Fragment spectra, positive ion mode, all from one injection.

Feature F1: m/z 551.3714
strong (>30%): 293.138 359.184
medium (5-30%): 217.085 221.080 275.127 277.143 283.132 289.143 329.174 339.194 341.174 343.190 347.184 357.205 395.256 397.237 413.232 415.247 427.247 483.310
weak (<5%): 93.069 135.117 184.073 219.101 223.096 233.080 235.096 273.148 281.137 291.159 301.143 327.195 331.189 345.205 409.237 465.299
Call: Tentative composition C35H51O5+. Likely class: Prenol lipids. Confidence 0.76. RT = 9.6 min.
Peaks: 135.117 C10H15+ | 217.085 C13H13O3+ | 219.101 C13H15O3+ | 221.080 C12H13O4+ | 233.080 C13H13O4+ | 235.096 C13H15O4+ | 273.148 C17H21O3+ | 275.127 C16H19O4+ | 277.143 C16H21O4+ | 283.132 C18H19O3+ | 289.143 C17H21O4+ | 293.138 C16H21O5+ | 301.143 C18H21O4+ | 329.174 C20H25O4+ | 339.194 C22H27O3+ | 341.174 C21H25O4+ | 343.190 C21H27O4+ | 347.184 C20H27O5+ | 357.205 C22H29O4+ | 359.184 C21H27O5+ | 395.256 C26H35O3+ | 397.237 C25H33O4+ | 413.232 C25H33O5+ | 415.247 C25H35O5+ | 427.247 C26H35O5+ | 483.310 C30H43O5+

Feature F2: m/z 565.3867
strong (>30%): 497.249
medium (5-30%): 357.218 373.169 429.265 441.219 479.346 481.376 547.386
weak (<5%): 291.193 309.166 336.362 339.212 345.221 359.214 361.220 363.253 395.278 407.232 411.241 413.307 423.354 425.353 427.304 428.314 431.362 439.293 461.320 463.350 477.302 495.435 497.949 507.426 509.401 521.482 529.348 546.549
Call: Tentative composition C36H53O5+. This scan alone may not settle the call. Much of the strong signal is not assigned to this ion. RT = 9.7 min

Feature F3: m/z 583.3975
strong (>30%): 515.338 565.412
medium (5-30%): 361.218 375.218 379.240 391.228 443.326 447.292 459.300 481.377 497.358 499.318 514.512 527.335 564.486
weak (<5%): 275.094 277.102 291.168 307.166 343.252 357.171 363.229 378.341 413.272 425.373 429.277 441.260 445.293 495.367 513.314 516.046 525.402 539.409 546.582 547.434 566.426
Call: C36H55O6+; most likely C36H54O6 as [M+H]+. No structure assigned. This scan alone may not settle the call. Confidence 0.85. RT = 9.7 min.
Peaks: 363.229 C25H31O2+ | 499.318 C34H43O3+ | 515.338 C31H47O6+ | 527.335 C32H47O6+

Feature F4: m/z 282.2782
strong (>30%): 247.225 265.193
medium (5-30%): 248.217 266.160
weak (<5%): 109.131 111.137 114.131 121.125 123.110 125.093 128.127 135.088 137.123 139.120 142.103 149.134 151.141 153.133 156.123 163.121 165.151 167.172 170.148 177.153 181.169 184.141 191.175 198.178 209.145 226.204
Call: Tentative composition C18H36NO+. Much of the strong signal is not assigned to this ion. RT = 9.7 min

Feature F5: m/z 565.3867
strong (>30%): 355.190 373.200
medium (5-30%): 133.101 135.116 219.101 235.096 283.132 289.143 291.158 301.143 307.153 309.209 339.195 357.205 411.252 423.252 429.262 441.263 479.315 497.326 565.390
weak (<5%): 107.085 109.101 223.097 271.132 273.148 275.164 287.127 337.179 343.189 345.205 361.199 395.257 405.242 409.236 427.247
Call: Tentative composition C36H53O5+. Likely class: Prenol lipids. Confidence 0.88. RT = 9.7 min.
Peaks: 109.101 C8H13+ | 133.101 C10H13+ | 135.116 C10H15+ | 219.101 C13H15O3+ | 223.097 C12H15O4+ | 235.096 C13H15O4+ | 271.132 C17H19O3+ | 283.132 C18H19O3+ | 289.143 C17H21O4+ | 291.158 C17H23O4+ | 301.143 C18H21O4+ | 307.153 C17H23O5+ | 339.195 C22H27O3+ | 343.189 C21H27O4+ | 345.205 C21H29O4+ | 355.190 C22H27O4+ | 357.205 C22H29O4+ | 373.200 C22H29O5+ | 395.257 C26H35O3+ | 409.236 C26H33O4+ | 411.252 C26H35O4+ | 423.252 C27H35O4+ | 429.262 C26H37O5+ | 441.263 C27H37O5+ | 479.315 C31H43O4+ | 497.326 C31H45O5+ | 565.390 precursor

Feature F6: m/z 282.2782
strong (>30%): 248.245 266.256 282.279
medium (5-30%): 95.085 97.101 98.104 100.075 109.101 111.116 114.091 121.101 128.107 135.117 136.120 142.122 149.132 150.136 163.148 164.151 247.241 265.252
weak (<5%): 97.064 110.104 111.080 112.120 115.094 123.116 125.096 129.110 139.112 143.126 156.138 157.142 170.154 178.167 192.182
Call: Ion formula C18H36NO+; adduct and structure open. RT = 9.7 min

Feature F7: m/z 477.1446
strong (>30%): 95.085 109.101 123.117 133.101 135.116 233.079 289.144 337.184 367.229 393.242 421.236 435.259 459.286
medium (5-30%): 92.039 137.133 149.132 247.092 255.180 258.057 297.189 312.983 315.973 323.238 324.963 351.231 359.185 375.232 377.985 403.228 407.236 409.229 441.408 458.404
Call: Low-mass fragments fit 149.132 C11H17+, 137.133 C10H17+, 135.116 C10H15+, 133.101 C10H13+, 123.117 C9H15+, 109.101 C8H13+, 95.085 C7H11+. RT = 9.6 min

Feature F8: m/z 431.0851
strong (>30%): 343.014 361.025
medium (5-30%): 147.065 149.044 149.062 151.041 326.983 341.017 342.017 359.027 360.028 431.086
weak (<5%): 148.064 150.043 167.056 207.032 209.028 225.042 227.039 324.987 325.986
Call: Likely metal adduct ion. Confidence 0.54. RT = 9.7 min

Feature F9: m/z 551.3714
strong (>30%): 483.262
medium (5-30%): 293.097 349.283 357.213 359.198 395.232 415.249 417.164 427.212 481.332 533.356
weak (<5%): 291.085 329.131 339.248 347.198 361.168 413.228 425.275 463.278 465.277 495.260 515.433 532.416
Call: Tentative composition C35H51O5+. This scan alone may not settle the call. Much of the strong signal is not assigned to this ion. RT = 9.6 min

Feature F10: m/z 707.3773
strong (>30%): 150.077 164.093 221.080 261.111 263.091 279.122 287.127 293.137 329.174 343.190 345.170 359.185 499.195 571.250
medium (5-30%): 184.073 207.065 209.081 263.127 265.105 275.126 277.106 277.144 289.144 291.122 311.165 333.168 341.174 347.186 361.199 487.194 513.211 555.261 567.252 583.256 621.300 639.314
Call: Precursor loses C5H8 to 639.314. Low-mass fragments fit 164.093 C7H10N5+, 150.077 C6H8N5+. RT = 9.7 min

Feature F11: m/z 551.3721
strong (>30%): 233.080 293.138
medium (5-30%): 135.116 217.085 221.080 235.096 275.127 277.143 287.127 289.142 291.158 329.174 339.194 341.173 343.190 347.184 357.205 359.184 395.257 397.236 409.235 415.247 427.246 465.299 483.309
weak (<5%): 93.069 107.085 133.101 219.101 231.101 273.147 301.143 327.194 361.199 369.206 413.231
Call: Tentative composition C35H51O5+. Likely class: Prenol lipids. Confidence 0.76. RT = 9.8 min.
Peaks: 135.116 C10H15+ | 217.085 C13H13O3+ | 221.080 C12H13O4+ | 233.080 C13H13O4+ | 235.096 C13H15O4+ | 273.147 C17H21O3+ | 275.127 C16H19O4+ | 277.143 C16H21O4+ | 287.127 C17H19O4+ | 289.142 C17H21O4+ | 291.158 C17H23O4+ | 293.138 C16H21O5+ | 329.174 C20H25O4+ | 339.194 C22H27O3+ | 341.173 C21H25O4+ | 343.190 C21H27O4+ | 347.184 C20H27O5+ | 357.205 C22H29O4+ | 359.184 C21H27O5+ | 395.257 C26H35O3+ | 397.236 C25H33O4+ | 409.235 C26H33O4+ | 415.247 C25H35O5+ | 427.246 C26H35O5+ | 465.299 C30H41O4+ | 483.309 C30H43O5+

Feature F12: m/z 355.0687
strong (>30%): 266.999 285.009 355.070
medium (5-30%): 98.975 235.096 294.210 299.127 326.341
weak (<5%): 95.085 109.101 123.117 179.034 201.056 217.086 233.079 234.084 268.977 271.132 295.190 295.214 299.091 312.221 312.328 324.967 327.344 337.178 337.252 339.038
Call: Likely siloxane background ion. Confidence 0.95. RT = 9.7 min

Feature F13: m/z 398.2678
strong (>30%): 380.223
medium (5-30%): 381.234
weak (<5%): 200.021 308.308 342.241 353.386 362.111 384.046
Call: Tentative composition C25H36NO3+. This scan alone may not settle the call. Much of the strong signal is not assigned to this ion. RT = 9.8 min

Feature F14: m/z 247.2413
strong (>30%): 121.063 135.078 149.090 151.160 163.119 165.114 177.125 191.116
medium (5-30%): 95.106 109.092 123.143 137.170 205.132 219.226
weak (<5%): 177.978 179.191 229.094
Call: Ion formula C18H31+; adduct and structure open. This scan alone may not settle the call. Much of the strong signal is not assigned to this ion. RT = 9.8 min

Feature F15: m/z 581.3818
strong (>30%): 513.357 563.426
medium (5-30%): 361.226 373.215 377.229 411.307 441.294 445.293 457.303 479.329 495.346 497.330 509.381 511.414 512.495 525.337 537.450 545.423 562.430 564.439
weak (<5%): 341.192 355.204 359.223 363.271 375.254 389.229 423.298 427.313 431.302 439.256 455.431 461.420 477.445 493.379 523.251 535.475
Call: Tentative composition C36H53O6+. This scan alone may not settle the call. RT = 9.8 min

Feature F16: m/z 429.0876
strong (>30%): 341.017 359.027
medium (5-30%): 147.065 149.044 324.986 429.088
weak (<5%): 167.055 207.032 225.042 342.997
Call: Likely siloxane background ion. Confidence 0.95. RT = 9.7 min

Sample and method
Source given for the study: soil microbial community
MS platform: LTQ Orbitrap Velos Pro
Method: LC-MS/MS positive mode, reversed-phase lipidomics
Time: 30 min after wet-up
Treatment: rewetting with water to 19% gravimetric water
Material: arid grassland soil
Study: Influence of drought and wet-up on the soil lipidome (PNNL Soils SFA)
